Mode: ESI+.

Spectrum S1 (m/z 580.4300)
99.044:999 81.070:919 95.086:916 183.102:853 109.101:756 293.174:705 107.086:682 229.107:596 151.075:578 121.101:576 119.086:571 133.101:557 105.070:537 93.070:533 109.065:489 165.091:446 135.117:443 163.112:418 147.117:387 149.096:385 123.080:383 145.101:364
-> Low-mass fragments fit 147.117 C11H15+, 145.101 C11H13+, 119.086 C9H11+, 109.101 C8H13+, 107.086 C8H11+, 105.070 C8H9+, 95.086 C7H11+, 93.070 C7H9+, 81.070 C6H9+. Tentative formulas, best first: C30H63NO7P+ (100% of fragment height). tR 5.7 min.

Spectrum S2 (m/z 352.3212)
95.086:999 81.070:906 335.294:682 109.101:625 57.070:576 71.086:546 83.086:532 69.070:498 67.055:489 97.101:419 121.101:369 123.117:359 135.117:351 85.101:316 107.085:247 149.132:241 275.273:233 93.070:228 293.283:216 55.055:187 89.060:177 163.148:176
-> Likely formula C22H38O2 ([M+NH4]+, ion C22H42NO2+). Estimated probability 0.89. tR 5.6 min.
Peak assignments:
m/z 55.055 C4H7+
m/z 57.070 C4H9+
m/z 67.055 C5H7+
m/z 69.070 C5H9+
m/z 71.086 C5H11+
m/z 81.070 C6H9+
m/z 83.086 C6H11+
m/z 85.101 C6H13+
m/z 93.070 C7H9+
m/z 95.086 C7H11+
m/z 97.101 C7H13+
m/z 107.085 C8H11+
m/z 109.101 C8H13+
m/z 123.117 C9H15+
m/z 149.132 C11H17+
m/z 163.148 C12H19+ loss of C10H23NO2
m/z 275.273 C20H35+ loss of C2H7NO2
m/z 293.283 C20H37O+ loss of C2H5NO
m/z 335.294 C22H39O2+ loss of NH3

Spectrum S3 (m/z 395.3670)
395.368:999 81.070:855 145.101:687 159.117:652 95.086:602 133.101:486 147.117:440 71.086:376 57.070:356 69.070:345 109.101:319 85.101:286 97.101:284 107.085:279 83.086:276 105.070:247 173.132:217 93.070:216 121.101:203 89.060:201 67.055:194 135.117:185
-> Likely formula C29H50O2 ([M+H-2H2O]+, ion C29H47+). Estimated probability 0.86. tR 5.6 min.
Peak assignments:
m/z 57.070 C4H9+
m/z 67.055 C5H7+
m/z 69.070 C5H9+
m/z 71.086 C5H11+
m/z 81.070 C6H9+
m/z 83.086 C6H11+
m/z 85.101 C6H13+
m/z 93.070 C7H9+
m/z 95.086 C7H11+
m/z 97.101 C7H13+
m/z 105.070 C8H9+
m/z 107.085 C8H11+
m/z 109.101 C8H13+
m/z 145.101 C11H13+
m/z 147.117 C11H15+
m/z 159.117 C12H15+
m/z 173.132 C13H17+
m/z 395.368 C29H47+ (precursor)

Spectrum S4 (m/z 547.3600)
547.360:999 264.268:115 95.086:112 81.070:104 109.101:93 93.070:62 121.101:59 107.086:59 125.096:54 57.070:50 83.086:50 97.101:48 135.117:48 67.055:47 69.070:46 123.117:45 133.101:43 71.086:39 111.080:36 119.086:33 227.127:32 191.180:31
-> Tentative composition C27H56KO8+. Another ion of the same compound would help confirm this. Estimated probability 0.53. tR 5.6 min.
Peak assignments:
m/z 57.070 C4H9+
m/z 67.055 C5H7+
m/z 69.070 C5H9+
m/z 71.086 C5H11+
m/z 81.070 C6H9+
m/z 83.086 C6H11+
m/z 93.070 C7H9+
m/z 95.086 C7H11+
m/z 97.101 C7H13+
m/z 107.086 C8H11+
m/z 109.101 C8H13+
m/z 111.080 C7H11O+
m/z 119.086 C9H11+
m/z 123.117 C9H15+
m/z 191.180 C14H23+
m/z 227.127 C12H19O4+
m/z 547.360 C27H56KO8+ (precursor)

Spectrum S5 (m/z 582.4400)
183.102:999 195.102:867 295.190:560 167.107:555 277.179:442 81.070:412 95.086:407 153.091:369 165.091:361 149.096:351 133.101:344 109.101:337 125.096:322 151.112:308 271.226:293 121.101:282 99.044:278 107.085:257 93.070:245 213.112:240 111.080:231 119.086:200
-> Low-mass fragments fit 119.086 C9H11+, 109.101 C8H13+, 107.085 C8H11+, 95.086 C7H11+, 93.070 C7H9+, 81.070 C6H9+. tR 5.7 min.

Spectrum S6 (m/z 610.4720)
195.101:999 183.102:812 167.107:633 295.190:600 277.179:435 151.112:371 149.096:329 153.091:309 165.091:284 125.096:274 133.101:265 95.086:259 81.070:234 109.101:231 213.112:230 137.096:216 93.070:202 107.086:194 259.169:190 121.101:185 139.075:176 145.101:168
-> Tentative composition C35H64NO7+. Estimated probability 0.54. tR 5.7 min.
Peak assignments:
m/z 81.070 C6H9+
m/z 93.070 C7H9+
m/z 95.086 C7H11+
m/z 107.086 C8H11+
m/z 109.101 C8H13+
m/z 137.096 C9H13O+
m/z 139.075 C8H11O2+
m/z 145.101 C11H13+
m/z 151.112 C10H15O+
m/z 153.091 C9H13O2+
m/z 165.091 C10H13O2+
m/z 167.107 C10H15O2+
m/z 183.102 C10H15O3+
m/z 195.101 C11H15O3+
m/z 213.112 C11H17O4+
m/z 259.169 C17H23O2+
m/z 277.179 C17H25O3+
m/z 295.190 C17H27O4+
Ranked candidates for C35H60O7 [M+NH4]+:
CCCCCCCCCCCCC(O)C1CCC(C(O)CCCCC(=O)CC2CCCC(CC3=CC(C)OC3=O)O2)O1: 0.20
CCCCCCCCC(O)C1CCC(C2CCC(C(O)CCCCC(=O)CCCCCCCC3=CC(C)OC3=O)O2)O1: 0.05
other: 0.75

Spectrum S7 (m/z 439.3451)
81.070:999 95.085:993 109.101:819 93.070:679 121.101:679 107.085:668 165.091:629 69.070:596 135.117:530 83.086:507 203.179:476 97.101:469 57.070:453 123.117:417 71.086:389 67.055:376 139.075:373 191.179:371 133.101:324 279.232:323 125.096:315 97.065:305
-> Low-mass fragments fit 123.117 C9H15+, 109.101 C8H13+, 107.085 C8H11+, 97.101 C7H13+, 95.085 C7H11+, 93.070 C7H9+, 83.086 C6H11+, 81.070 C6H9+, 71.086 C5H11+, 69.070 C5H9+, 67.055 C5H7+, 57.070 C4H9+. tR 5.7 min.

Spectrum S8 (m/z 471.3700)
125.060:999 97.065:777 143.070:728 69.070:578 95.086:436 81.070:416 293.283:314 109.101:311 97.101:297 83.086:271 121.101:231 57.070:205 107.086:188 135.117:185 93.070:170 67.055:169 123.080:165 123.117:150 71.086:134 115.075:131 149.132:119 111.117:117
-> Low-mass fragments fit 149.132 C11H17+, 123.117 C9H15+, 111.117 C8H15+, 109.101 C8H13+, 107.086 C8H11+, 97.101 C7H13+, 95.086 C7H11+, 93.070 C7H9+, 83.086 C6H11+, 81.070 C6H9+, 71.086 C5H11+, 69.070 C5H9+, 67.055 C5H7+, 57.070 C4H9+. Tentative formulas, best first: C27H51O6+ (100% of fragment height). tR 5.6 min.

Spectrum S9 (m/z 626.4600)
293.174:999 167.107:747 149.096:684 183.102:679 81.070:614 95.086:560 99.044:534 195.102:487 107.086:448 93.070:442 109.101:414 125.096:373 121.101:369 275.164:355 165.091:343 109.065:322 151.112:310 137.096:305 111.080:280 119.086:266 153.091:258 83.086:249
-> Tentative composition C35H64NO8+. Estimated probability 0.67. tR 5.7 min.
Peak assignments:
m/z 81.070 C6H9+
m/z 83.086 C6H11+
m/z 93.070 C7H9+
m/z 95.086 C7H11+
m/z 99.044 C5H7O2+
m/z 107.086 C8H11+
m/z 109.065 C7H9O+
m/z 109.101 C8H13+
m/z 111.080 C7H11O+
m/z 119.086 C9H11+
m/z 137.096 C9H13O+
m/z 151.112 C10H15O+
m/z 153.091 C9H13O2+
m/z 165.091 C10H13O2+
m/z 167.107 C10H15O2+
m/z 183.102 C10H15O3+
m/z 195.102 C11H15O3+
m/z 275.164 C17H23O3+
m/z 293.174 C17H25O4+

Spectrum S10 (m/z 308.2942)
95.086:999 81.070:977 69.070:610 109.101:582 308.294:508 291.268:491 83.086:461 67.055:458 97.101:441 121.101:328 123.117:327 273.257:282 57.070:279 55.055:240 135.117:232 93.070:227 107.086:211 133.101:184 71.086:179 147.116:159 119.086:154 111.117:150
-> Tentatively the lipid FA 20:2 amide (C20H37NO, [M+H]+). Estimated probability 0.59. tR 5.7 min.
Peak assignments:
m/z 55.055 C4H7+
m/z 57.070 C4H9+
m/z 67.055 C5H7+
m/z 69.070 C5H9+
m/z 71.086 C5H11+
m/z 81.070 C6H9+
m/z 83.086 C6H11+
m/z 93.070 C7H9+
m/z 95.086 C7H11+
m/z 97.101 C7H13+
m/z 107.086 C8H11+
m/z 109.101 C8H13+ loss of C12H25NO
m/z 111.117 C8H15+ loss of C12H23NO
m/z 119.086 C9H11+ loss of C11H27NO
m/z 123.117 C9H15+ loss of C11H23NO
m/z 147.116 C11H15+ loss of C9H23NO
m/z 273.257 C20H33+ loss of H2O + NH3
m/z 291.268 C20H35O+ loss of NH3
m/z 308.294 C20H38NO+ (precursor)

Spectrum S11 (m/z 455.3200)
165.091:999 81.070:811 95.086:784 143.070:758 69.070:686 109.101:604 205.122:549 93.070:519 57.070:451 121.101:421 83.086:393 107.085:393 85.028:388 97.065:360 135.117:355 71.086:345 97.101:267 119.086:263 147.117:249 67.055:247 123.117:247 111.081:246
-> Low-mass fragments fit 147.117 C11H15+, 123.117 C9H15+, 119.086 C9H11+, 109.101 C8H13+, 107.085 C8H11+, 97.101 C7H13+, 95.086 C7H11+, 93.070 C7H9+, 85.028 C4H5O2+, 83.086 C6H11+, 81.070 C6H9+, 71.086 C5H11+, 69.070 C5H9+, 67.055 C5H7+, 57.070 C4H9+. Tentative formulas, best first: C22H47O9+ (100% of fragment height); C26H47O4S+ (100% of fragment height). tR 5.7 min.

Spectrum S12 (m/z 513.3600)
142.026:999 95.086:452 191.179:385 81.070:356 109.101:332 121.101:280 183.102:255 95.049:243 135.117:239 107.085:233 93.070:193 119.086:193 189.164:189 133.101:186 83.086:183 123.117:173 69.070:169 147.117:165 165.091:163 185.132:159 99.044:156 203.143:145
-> Low-mass fragments fit 147.117 C11H15+, 123.117 C9H15+, 119.086 C9H11+, 109.101 C8H13+, 107.085 C8H11+, 95.086 C7H11+, 93.070 C7H9+, 83.086 C6H11+, 81.070 C6H9+, 69.070 C5H9+. Tentative formulas, best first: C29H53O5S+ (100% of fragment height); C32H49O5+ (100% of fragment height). tR 5.6 min.

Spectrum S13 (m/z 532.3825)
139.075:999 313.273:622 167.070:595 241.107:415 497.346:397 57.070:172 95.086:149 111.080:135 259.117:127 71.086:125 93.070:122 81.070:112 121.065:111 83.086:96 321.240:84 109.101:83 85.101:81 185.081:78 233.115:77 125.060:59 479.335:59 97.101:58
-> Tentative composition C28H54NO8+. tR 5.7 min.
Peak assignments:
m/z 57.070 C4H9+
m/z 71.086 C5H11+
m/z 81.070 C6H9+
m/z 83.086 C6H11+
m/z 85.101 C6H13+
m/z 93.070 C7H9+
m/z 95.086 C7H11+
m/z 97.101 C7H13+
m/z 109.101 C8H13+
m/z 111.080 C7H11O+
m/z 121.065 C8H9O+
m/z 125.060 C7H9O2+
m/z 139.075 C8H11O2+
m/z 167.070 C9H11O3+
m/z 185.081 C9H13O4+
m/z 241.107 C12H17O5+
m/z 259.117 C12H19O6+
m/z 313.273 C19H37O3+
m/z 479.335 C28H47O6+ loss of 2 H2O + NH3
m/z 497.346 C28H49O7+ loss of H2O + NH3

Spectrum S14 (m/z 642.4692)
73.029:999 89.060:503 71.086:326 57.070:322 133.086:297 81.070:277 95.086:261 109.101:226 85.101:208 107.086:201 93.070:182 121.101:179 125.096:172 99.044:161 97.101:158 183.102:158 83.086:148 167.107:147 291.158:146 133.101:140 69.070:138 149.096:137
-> Low-mass fragments fit 109.101 C8H13+, 107.086 C8H11+, 97.101 C7H13+, 95.086 C7H11+, 93.070 C7H9+, 89.060 C4H9O2+, 85.101 C6H13+, 83.086 C6H11+, 81.070 C6H9+, 73.029 C3H5O2+, 71.086 C5H11+, 69.070 C5H9+, 57.070 C4H9+. Often a marker: 89.060 (polyethylene glycol unit); isomers are possible. tR 5.6 min.

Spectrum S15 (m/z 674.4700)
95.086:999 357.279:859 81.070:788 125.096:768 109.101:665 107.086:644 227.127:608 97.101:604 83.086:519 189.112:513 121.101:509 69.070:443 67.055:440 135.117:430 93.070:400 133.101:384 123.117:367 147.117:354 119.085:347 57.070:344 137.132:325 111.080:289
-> Low-mass fragments fit 147.117 C11H15+, 137.132 C10H17+, 123.117 C9H15+, 119.085 C9H11+, 109.101 C8H13+, 107.086 C8H11+, 97.101 C7H13+, 95.086 C7H11+, 93.070 C7H9+, 83.086 C6H11+, 81.070 C6H9+, 69.070 C5H9+, 67.055 C5H7+, 57.070 C4H9+. tR 5.6 min.

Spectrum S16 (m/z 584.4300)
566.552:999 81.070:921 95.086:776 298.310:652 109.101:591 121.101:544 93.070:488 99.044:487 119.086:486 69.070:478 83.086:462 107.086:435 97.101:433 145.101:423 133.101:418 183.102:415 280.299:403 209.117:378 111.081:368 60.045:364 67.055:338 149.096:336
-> Low-mass fragments fit 145.101 C11H13+, 119.086 C9H11+, 109.101 C8H13+, 107.086 C8H11+, 97.101 C7H13+, 95.086 C7H11+, 93.070 C7H9+, 83.086 C6H11+, 81.070 C6H9+, 69.070 C5H9+, 67.055 C5H7+, 60.045 C2H6NO+. tR 5.8 min.

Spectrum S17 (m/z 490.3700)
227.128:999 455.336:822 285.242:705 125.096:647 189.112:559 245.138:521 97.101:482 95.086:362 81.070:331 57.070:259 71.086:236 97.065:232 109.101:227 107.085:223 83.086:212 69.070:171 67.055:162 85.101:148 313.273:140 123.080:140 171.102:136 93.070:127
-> Tentative composition C26H52NO7+. tR 5.6 min.
Peak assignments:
m/z 57.070 C4H9+
m/z 67.055 C5H7+
m/z 69.070 C5H9+
m/z 71.086 C5H11+
m/z 81.070 C6H9+
m/z 83.086 C6H11+
m/z 85.101 C6H13+
m/z 93.070 C7H9+
m/z 95.086 C7H11+
m/z 97.065 C6H9O+
m/z 97.101 C7H13+
m/z 107.085 C8H11+
m/z 109.101 C8H13+
m/z 171.102 C9H15O3+
m/z 189.112 C9H17O4+
m/z 227.128 C12H19O4+
m/z 245.138 C12H21O5+
m/z 285.242 C17H33O3+
m/z 313.273 C19H37O3+ loss of C7H15NO4
m/z 455.336 C26H47O6+ loss of H2O + NH3

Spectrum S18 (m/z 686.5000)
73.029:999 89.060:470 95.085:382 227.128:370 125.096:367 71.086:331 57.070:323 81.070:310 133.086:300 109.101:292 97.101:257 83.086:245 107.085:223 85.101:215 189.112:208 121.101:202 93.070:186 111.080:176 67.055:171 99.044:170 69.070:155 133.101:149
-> Likely formula C34H68O12 ([M+NH4]+, ion C34H72NO12+). This scan alone may not settle the call. Estimated probability 0.87. tR 5.6 min.
Peak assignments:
m/z 57.070 C4H9+
m/z 67.055 C5H7+
m/z 69.070 C5H9+
m/z 71.086 C5H11+
m/z 73.029 C3H5O2+
m/z 81.070 C6H9+
m/z 83.086 C6H11+
m/z 85.101 C6H13+
m/z 89.060 C4H9O2+
m/z 93.070 C7H9+
m/z 95.085 C7H11+
m/z 97.101 C7H13+
m/z 99.044 C5H7O2+
m/z 107.085 C8H11+
m/z 109.101 C8H13+
m/z 111.080 C7H11O+
m/z 189.112 C9H17O4+
m/z 227.128 C12H19O4+
Ranked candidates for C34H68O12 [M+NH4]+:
CCCCCCCCCCCCCOCCOCCOCCOCCOCCOCCOCCOCCOCCOCCC(=O)O: 0.14
CCCCCCCCCCCCCOCCOCCOCCOCCOCCOCCOCCOCCOCCOCCOC=O (in silico): 0.10
other: 0.76

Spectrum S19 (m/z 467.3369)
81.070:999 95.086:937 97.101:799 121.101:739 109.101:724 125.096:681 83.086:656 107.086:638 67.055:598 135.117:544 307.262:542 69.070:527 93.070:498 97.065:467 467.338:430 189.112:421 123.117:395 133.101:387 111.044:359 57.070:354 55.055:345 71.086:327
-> Tentative composition C27H47O6+. Estimated probability 0.77. tR 5.6 min.
Peak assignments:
m/z 55.055 C4H7+
m/z 57.070 C4H9+
m/z 67.055 C5H7+
m/z 69.070 C5H9+
m/z 71.086 C5H11+
m/z 81.070 C6H9+
m/z 83.086 C6H11+
m/z 93.070 C7H9+
m/z 95.086 C7H11+
m/z 97.065 C6H9O+
m/z 97.101 C7H13+
m/z 107.086 C8H11+
m/z 109.101 C8H13+
m/z 111.044 C6H7O2+
m/z 123.117 C9H15+
m/z 189.112 C9H17O4+
m/z 307.262 C20H35O2+ loss of C7H12O4
m/z 467.338 C27H47O6+ (precursor)

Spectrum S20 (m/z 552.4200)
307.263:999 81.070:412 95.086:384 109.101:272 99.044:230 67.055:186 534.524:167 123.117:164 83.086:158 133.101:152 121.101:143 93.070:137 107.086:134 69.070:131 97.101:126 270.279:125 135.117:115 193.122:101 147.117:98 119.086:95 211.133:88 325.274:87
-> Low-mass fragments fit 147.117 C11H15+, 123.117 C9H15+, 119.086 C9H11+, 109.101 C8H13+, 107.086 C8H11+, 97.101 C7H13+, 95.086 C7H11+, 93.070 C7H9+, 83.086 C6H11+, 81.070 C6H9+, 69.070 C5H9+, 67.055 C5H7+. Tentative formulas, best first: C32H59NO4P+ (95% of fragment height). tR 5.8 min.

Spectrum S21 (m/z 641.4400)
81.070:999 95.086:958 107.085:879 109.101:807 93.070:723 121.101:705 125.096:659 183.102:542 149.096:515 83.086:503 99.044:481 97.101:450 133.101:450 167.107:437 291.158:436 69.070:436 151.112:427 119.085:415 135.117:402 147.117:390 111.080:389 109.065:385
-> Composition C39H61O7+; not identified further. This scan alone may not settle the call. Estimated probability 0.91. tR 5.6 min.
Peak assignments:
m/z 69.070 C5H9+
m/z 81.070 C6H9+
m/z 83.086 C6H11+
m/z 93.070 C7H9+
m/z 95.086 C7H11+
m/z 97.101 C7H13+
m/z 99.044 C5H7O2+
m/z 107.085 C8H11+
m/z 109.065 C7H9O+
m/z 109.101 C8H13+
m/z 111.080 C7H11O+
m/z 119.085 C9H11+
m/z 147.117 C11H15+
m/z 151.112 C10H15O+
m/z 167.107 C10H15O2+
m/z 183.102 C10H15O3+
m/z 291.158 C17H23O4+

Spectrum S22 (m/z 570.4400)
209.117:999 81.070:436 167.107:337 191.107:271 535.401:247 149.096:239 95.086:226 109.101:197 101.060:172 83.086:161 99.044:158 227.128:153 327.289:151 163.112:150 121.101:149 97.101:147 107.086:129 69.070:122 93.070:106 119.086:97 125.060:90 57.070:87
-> Neutral losses: H2O + NH3 to 535.401. Low-mass fragments fit 119.086 C9H11+, 109.101 C8H13+, 107.086 C8H11+, 97.101 C7H13+, 95.086 C7H11+, 93.070 C7H9+, 83.086 C6H11+, 81.070 C6H9+, 69.070 C5H9+, 57.070 C4H9+. tR 5.7 min.

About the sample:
Organism: Homo sapiens
MS platform: Q Exactive
Study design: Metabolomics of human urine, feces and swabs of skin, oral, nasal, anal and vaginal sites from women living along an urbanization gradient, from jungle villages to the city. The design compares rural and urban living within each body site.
Sample metadata: extract: ethanol-water (9:1); material: feces; method: C18 positive ESI, Q Exactive; clinical group: healthy
Study: Amerindians UrbanizationGradient
Tags: feces, urine, skin, urban
